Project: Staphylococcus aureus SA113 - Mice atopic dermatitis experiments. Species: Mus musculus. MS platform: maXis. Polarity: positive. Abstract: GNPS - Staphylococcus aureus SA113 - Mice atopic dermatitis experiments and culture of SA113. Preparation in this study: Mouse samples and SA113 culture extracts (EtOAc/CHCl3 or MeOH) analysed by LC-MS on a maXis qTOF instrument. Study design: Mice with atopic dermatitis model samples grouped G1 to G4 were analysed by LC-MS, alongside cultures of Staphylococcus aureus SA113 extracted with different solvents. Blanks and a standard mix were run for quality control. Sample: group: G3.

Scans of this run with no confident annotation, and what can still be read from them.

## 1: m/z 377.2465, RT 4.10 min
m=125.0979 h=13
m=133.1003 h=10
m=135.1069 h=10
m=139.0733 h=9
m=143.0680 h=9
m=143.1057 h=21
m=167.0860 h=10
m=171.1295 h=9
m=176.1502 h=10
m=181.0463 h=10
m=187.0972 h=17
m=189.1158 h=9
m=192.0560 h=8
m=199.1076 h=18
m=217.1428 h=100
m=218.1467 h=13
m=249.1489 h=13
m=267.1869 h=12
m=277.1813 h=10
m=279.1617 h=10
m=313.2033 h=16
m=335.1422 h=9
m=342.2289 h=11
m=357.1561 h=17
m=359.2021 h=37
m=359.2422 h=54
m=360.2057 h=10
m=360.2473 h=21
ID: Precursor loses H2O to 359.2422. Small ions: 125.0979 C8H13O+.

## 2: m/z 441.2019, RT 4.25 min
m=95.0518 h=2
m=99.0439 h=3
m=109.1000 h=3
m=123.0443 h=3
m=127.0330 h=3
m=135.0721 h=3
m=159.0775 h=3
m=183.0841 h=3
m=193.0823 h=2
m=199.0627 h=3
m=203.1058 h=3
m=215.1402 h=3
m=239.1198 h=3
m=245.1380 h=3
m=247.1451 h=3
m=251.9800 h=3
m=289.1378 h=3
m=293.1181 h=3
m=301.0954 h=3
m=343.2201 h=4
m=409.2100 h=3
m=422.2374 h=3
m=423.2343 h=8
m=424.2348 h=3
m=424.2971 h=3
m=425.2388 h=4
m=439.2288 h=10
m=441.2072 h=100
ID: Tentative composition C20H34NaO9+. This ion alone may not settle the call.

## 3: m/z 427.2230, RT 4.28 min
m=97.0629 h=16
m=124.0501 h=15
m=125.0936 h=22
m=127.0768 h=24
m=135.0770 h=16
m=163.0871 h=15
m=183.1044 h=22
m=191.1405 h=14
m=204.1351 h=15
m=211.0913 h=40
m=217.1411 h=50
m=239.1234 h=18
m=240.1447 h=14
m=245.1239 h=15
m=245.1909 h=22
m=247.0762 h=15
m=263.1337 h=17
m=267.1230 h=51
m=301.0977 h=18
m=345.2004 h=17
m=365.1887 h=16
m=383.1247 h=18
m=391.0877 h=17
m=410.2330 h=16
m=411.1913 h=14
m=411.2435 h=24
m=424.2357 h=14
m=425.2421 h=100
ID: Tentative composition C20H36NaO8+. This ion alone may not settle the call.

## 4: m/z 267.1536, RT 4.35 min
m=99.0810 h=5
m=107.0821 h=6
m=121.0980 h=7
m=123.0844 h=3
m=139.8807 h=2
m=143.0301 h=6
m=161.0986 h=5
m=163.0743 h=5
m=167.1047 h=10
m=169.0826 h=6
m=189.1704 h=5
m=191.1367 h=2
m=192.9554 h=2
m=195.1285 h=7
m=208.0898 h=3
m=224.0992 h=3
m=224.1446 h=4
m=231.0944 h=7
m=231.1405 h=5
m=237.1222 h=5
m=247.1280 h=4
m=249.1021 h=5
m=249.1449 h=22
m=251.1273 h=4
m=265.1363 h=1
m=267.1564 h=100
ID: Precursor loses H2O to 249.1449, C6H10O4 to 121.0980.

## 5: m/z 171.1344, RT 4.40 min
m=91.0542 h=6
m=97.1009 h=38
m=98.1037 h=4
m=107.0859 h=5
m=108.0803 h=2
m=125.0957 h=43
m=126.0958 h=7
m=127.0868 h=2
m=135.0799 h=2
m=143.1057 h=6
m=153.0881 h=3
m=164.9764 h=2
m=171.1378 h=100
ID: Tentative composition C10H19O2+.
Peaks: 171.1378: C10H19O2+ (precursor); 143.1057: C8H15O2+; 125.0957: C8H13O+; 107.0859: C8H11+; 97.1009: C7H13+; 91.0542: C7H7+

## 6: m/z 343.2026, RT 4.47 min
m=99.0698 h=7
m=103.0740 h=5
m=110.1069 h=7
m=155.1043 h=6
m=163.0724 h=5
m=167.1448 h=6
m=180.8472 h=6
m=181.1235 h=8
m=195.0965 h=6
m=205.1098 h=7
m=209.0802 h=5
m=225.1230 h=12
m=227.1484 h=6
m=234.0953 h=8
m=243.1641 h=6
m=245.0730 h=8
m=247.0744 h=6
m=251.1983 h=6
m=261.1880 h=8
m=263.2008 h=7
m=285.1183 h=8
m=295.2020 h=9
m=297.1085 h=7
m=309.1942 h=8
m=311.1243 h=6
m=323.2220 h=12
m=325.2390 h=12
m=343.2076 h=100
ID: Precursor loses CH4S to 295.2020. Small ions: 167.1448 C11H19O+.

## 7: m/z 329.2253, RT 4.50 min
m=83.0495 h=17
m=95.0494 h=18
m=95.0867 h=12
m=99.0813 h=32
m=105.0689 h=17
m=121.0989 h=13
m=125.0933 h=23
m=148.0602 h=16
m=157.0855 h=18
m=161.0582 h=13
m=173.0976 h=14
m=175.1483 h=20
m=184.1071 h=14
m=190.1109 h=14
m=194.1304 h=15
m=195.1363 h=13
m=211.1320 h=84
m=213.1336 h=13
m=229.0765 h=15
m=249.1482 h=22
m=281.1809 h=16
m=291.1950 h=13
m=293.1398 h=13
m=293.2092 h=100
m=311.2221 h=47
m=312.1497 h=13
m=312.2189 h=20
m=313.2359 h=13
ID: Precursor loses 2 H2O to 293.2092. Small ions: 95.0867 C7H11+.

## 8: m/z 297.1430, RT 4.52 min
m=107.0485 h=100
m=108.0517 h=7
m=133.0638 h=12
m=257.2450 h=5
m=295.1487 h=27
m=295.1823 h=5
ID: Tentative composition C19H21O3+. This scan alone may not settle the call.
Ranked candidates for C19H20O3 [M+H]+: Platyphyllenone, O=C(C=CCCc1ccc(O)cc1)CCc1ccc(O)cc1 34%; something else 66%
Peaks: 133.0638: C9H9O+; 107.0485: C7H7O+

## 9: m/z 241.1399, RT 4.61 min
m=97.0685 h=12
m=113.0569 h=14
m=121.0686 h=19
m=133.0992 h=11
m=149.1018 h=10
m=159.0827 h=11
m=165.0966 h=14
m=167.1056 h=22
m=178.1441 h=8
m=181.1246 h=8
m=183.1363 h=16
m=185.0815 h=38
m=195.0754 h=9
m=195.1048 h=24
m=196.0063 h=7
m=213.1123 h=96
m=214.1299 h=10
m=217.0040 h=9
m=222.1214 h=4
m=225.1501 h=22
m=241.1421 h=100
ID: Tentatively diethyldiallylmalonate, C=CCC(CC=C)(C(=O)OCC)C(=O)OCC (C13H20O4, [M+H]+).
Ranked candidates for C13H20O4 [M+H]+: diethyldiallylmalonate, C=CCC(CC=C)(C(=O)OCC)C(=O)OCC 67%; something else 33%
Peaks: 241.1421: C13H21O4+ (precursor); 213.1123: C11H17O4+; 185.0815: C9H13O4+; 167.1056: C10H15O2+

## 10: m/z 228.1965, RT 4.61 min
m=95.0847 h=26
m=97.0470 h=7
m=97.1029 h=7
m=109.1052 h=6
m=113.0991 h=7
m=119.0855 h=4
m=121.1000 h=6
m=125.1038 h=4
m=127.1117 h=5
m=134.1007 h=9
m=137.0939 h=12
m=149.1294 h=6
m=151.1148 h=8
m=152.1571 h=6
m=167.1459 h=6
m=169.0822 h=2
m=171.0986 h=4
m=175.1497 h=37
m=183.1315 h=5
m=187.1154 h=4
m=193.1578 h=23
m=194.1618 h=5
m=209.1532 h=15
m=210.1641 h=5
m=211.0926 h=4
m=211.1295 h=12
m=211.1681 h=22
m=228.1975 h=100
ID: The ion is C13H26NO2+. This scan alone may not settle the call.
Peaks: 228.1975: C13H26NO2+ (precursor); 211.1681: C13H23O2+; 193.1578: C13H21O+; 175.1497: C13H19+; 127.1117: C8H15O+; 121.1000: C9H13+; 119.0855: C9H11+; 97.1029: C7H13+; 95.0847: C7H11+

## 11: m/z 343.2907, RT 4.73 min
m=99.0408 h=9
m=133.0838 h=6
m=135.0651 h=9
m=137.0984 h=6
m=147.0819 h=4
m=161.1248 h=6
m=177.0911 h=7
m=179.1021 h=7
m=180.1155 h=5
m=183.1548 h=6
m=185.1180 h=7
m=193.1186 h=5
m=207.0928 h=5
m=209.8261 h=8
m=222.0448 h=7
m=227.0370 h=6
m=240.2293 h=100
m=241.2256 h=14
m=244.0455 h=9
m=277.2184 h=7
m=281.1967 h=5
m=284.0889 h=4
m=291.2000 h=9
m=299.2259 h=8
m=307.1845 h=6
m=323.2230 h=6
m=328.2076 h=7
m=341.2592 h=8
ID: Tentative composition C19H39N2O3+. Much of the strong signal is not assigned to this ion.

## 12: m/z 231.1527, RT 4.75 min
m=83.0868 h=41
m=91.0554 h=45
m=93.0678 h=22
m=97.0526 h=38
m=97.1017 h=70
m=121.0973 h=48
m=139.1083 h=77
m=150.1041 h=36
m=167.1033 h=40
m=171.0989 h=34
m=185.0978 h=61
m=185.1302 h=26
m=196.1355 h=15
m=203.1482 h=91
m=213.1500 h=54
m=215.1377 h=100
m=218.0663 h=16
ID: Small ions: 97.1017 C7H13+, 83.0868 C6H11+.

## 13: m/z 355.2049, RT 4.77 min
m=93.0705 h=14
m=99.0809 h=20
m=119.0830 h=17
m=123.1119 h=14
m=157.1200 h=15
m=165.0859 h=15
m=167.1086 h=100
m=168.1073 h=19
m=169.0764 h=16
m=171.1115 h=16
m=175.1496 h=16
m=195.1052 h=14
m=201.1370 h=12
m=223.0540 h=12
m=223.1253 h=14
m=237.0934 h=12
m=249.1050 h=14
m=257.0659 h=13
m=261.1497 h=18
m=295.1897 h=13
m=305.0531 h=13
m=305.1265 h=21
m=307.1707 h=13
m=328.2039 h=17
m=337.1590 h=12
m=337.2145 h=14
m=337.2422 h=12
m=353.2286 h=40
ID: Small ions: 93.0705 C7H9+.

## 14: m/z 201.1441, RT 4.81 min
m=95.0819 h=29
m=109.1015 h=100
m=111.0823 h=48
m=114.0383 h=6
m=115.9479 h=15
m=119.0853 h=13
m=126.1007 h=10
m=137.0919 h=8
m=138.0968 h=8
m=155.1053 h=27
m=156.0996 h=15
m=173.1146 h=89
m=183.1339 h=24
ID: Precursor loses C2H4 to 173.1146, C2H6O to 155.1053.

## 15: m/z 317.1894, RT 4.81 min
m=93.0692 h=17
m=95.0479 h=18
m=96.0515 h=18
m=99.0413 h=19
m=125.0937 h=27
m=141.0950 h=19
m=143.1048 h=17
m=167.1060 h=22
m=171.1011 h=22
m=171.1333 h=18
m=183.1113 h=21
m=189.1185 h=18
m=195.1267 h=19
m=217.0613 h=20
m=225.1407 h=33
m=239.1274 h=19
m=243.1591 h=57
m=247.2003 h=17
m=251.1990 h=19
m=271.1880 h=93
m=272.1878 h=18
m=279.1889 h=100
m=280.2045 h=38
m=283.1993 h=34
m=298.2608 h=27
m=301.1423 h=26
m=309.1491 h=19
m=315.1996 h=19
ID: Precursor loses CH2O2 to 271.1880, C6H10O4 to 171.1333.
